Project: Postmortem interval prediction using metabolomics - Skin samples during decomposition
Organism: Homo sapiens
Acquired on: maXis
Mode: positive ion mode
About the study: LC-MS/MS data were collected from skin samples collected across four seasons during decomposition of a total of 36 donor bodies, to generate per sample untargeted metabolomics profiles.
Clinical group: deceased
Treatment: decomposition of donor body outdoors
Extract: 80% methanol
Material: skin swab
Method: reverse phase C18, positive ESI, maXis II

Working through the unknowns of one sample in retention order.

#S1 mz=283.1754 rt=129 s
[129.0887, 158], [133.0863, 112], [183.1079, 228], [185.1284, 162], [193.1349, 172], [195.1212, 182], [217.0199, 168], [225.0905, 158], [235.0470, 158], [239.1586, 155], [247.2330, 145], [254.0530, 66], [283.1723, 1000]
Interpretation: Best ion formula, uncertain: C12H27O7+. This scan alone may not settle the call.

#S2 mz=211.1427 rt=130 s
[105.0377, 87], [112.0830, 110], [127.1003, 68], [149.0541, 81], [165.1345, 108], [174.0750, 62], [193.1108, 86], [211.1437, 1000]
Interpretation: Composition C11H19N2O2+; not identified further. This scan alone may not settle the call.

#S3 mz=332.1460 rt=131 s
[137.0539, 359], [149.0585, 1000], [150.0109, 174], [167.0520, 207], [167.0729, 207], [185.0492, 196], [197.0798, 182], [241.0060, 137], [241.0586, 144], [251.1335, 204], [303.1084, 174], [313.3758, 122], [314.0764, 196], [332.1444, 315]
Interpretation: Best ion formula, uncertain: C18H22NO5+. This scan alone may not settle the call.

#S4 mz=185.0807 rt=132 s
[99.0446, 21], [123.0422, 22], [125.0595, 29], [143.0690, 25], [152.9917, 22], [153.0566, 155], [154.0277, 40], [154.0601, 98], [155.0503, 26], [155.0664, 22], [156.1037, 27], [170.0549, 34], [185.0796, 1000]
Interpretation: Neutral losses: C2H4O2 to 125.0595. Composition C9H13O4+; not identified further. This scan alone may not settle the call.

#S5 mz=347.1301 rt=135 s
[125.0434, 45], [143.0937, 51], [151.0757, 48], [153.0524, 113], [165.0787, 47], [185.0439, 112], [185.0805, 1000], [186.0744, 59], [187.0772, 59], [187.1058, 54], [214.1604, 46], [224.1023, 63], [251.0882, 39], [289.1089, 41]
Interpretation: Neutral losses: C6H10O5 to 185.0805. Ion C15H23O9+, likely [M+H]+ of C15H22O9; structure open. This scan alone may not settle the call.

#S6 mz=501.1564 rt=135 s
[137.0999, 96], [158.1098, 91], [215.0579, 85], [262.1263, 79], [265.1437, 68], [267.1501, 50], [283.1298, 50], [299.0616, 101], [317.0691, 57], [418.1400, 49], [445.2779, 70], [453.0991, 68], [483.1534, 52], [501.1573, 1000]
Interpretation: Best ion formula, uncertain: C20H30NaO13+. This ion alone may not settle the call.

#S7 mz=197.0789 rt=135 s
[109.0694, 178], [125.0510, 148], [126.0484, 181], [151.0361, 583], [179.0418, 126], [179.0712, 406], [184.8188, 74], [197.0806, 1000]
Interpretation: Composition C10H13O4+; not identified further. This scan alone may not settle the call.

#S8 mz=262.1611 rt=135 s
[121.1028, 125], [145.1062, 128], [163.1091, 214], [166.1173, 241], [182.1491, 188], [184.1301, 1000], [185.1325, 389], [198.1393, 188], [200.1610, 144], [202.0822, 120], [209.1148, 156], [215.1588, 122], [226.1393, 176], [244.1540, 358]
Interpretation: Neutral losses: 2 H2O to 226.1393. Best ion formula, uncertain: C12H24NO5+. This scan alone may not settle the call.
